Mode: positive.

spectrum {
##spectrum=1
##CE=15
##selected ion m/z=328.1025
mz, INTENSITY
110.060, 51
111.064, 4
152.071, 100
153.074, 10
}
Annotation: [M+H]+ of C14H17NO8; a weak lead is CC(=O)Nc1ccccc1OC1OC(C(=O)O)C(O)C(O)C1O or something close to it. Class: Organooxygen compounds. It comes off at 53 s.
Chance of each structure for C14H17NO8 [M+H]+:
CC(=O)Nc1ccccc1OC1OC(C(=O)O)C(O)C(O)C1O (0.34)
Acetaminophen glucuronide, CC(=O)Nc1ccc(OC2OC(C(=O)O)C(O)C(O)C2O)cc1 (0.11)
CC(=O)Nc1ccc(OC(=O)C2OC(O)C(O)C(O)C2O)cc1 (0.04)
not listed (0.51)
Annotated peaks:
m/z 152.071 C8H10NO2+
m/z 110.060 C6H8NO+

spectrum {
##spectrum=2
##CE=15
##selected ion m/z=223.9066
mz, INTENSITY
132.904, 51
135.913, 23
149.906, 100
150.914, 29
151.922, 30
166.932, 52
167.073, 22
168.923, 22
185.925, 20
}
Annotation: Likely inorganic or metal-containing ion. It comes off at 8 s.

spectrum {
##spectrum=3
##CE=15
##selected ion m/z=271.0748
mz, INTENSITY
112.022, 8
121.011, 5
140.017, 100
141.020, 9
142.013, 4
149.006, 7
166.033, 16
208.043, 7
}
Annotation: Tentatively 3-(Cystein-S-yl)paracetamol, CC(=O)Nc1ccc(O)c(SCC(N)C(=O)O)c1 (C11H14N2O4S, [M+H]+). It comes off at 55 s.
Chance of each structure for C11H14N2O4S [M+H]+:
3-(Cystein-S-yl)paracetamol, CC(=O)Nc1ccc(O)c(SCC(N)C(=O)O)c1 (0.51)
not listed (0.49)
Annotated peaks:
m/z 208.043 C10H10NO2S+
m/z 166.033 C8H8NOS+
m/z 149.006 C8H5OS+
m/z 142.013 C5H4NO4+
m/z 140.017 C6H6NOS+
m/z 121.011 C7H5S+
m/z 112.022 C5H6NS+

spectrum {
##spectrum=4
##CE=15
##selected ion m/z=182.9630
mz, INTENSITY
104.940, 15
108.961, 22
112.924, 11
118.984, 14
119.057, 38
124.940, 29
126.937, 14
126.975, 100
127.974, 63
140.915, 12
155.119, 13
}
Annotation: Losses from the precursor: C3H6 to 140.915. It comes off at 34 s.

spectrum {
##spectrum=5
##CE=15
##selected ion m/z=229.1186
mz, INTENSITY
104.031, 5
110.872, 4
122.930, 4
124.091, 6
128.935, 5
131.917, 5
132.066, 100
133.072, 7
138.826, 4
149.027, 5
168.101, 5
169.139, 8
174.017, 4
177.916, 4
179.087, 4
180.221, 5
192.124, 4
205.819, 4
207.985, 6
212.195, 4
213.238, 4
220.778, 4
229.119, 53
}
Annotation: Ion C10H17N2O4+, likely [M+H]+ of C10H16N2O4; structure open. A better scan would help confirm this. It comes off at 47 s.
Annotated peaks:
m/z 229.119 C10H17N2O4+ (precursor)
m/z 168.101 C9H14NO2+
m/z 132.066 C5H10NO3+

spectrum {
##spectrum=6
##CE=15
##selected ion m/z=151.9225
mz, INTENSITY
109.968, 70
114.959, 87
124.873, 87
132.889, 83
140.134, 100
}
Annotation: Likely inorganic or metal-containing ion. A better scan would help confirm this. It comes off at 7 s.

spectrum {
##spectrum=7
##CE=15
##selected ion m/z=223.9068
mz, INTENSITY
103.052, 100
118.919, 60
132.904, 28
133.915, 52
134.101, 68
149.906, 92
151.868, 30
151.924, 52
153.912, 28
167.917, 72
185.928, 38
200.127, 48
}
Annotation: Likely inorganic or metal-containing ion. A better scan would help confirm this. It comes off at 32 s.

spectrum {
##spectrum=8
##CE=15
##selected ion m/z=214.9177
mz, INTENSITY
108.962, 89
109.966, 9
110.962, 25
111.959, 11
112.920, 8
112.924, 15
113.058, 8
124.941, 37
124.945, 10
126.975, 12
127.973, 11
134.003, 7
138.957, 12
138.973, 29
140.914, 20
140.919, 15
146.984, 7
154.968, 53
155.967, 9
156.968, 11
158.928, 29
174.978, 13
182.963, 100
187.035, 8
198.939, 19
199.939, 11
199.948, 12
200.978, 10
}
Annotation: Likely inorganic or metal-containing ion. A better scan would help confirm this. It comes off at 37 s.

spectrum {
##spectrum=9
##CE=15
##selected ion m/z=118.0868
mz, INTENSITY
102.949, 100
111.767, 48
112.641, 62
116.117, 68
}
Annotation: The ion is C5H12NO2+. A better scan would help confirm this. Much of the strong signal is not assigned to this ion. The spectrum may be mixed. It comes off at 31 s.

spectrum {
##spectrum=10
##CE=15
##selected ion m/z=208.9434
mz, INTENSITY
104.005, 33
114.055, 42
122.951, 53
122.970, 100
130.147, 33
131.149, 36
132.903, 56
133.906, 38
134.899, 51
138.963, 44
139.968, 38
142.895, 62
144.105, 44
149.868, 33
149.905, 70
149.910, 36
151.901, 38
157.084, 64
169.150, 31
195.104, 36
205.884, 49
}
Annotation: Likely inorganic or metal-containing ion. A better scan would help confirm this. It comes off at 15 s.

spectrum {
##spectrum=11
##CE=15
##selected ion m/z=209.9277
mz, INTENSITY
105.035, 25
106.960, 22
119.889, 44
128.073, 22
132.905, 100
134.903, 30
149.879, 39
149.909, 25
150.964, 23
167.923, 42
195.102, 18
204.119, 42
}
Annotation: Likely inorganic or metal-containing ion. A better scan would help confirm this. The spectrum may be mixed. It comes off at 19 s.

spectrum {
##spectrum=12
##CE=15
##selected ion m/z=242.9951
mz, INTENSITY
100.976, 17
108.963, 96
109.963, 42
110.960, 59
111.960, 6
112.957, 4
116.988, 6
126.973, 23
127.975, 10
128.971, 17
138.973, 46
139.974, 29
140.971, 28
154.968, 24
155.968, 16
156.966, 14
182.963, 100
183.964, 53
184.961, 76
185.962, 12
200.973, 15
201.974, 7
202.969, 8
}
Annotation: Likely inorganic or metal-containing ion. It comes off at 36 s.

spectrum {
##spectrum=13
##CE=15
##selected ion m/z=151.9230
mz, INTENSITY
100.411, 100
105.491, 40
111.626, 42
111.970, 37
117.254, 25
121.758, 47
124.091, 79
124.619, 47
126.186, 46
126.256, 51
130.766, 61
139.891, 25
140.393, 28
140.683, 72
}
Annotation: Likely inorganic or metal-containing ion. A better scan would help confirm this. It comes off at 26 s.

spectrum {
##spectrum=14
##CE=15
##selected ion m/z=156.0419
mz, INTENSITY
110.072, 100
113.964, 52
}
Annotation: The ion is C5H11KNO2+. This ion alone may not settle the call. Much of the strong signal is not assigned to this ion. It comes off at 28 s.

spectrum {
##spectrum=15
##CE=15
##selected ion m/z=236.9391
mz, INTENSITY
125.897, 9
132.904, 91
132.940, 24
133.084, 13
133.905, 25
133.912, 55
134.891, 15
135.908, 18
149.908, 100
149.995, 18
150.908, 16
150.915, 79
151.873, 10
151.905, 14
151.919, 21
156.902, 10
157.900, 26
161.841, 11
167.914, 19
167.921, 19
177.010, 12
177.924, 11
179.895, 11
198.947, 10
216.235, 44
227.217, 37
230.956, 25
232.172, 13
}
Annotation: Likely inorganic or metal-containing ion. A better scan would help confirm this. It comes off at 10 s.

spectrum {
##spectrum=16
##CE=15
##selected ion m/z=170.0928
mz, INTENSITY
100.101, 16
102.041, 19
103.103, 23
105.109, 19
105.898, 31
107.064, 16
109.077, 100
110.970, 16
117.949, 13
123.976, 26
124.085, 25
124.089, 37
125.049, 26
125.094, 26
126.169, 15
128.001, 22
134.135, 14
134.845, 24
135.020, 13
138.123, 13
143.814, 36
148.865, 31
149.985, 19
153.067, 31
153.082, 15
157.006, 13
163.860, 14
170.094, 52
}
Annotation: Best ion formula, uncertain: C7H12N3O2+. Much of the strong signal is not assigned to this ion. It comes off at 38 s.

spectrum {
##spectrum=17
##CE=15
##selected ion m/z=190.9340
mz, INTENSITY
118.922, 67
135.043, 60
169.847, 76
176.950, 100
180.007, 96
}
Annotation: Likely inorganic or metal-containing ion. A better scan would help confirm this. It comes off at 27 s.

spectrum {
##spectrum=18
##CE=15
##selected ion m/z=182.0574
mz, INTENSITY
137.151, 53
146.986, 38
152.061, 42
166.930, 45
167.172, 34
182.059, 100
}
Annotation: Best ion formula, uncertain: C7H13KNO2+. This ion alone may not settle the call. Much of the strong signal is not assigned to this ion. The spectrum may be mixed. It comes off at 18 s.

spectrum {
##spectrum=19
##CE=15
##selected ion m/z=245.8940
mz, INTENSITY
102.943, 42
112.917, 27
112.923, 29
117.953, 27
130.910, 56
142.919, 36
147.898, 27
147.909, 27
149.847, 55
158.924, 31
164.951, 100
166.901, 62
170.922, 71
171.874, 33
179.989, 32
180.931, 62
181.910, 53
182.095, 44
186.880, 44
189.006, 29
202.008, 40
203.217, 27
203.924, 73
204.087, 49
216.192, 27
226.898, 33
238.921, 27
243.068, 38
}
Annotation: Likely inorganic or metal-containing ion. A better scan would help confirm this. It comes off at 33 s.

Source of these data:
MS platform: Waters SYNAPT G2-S
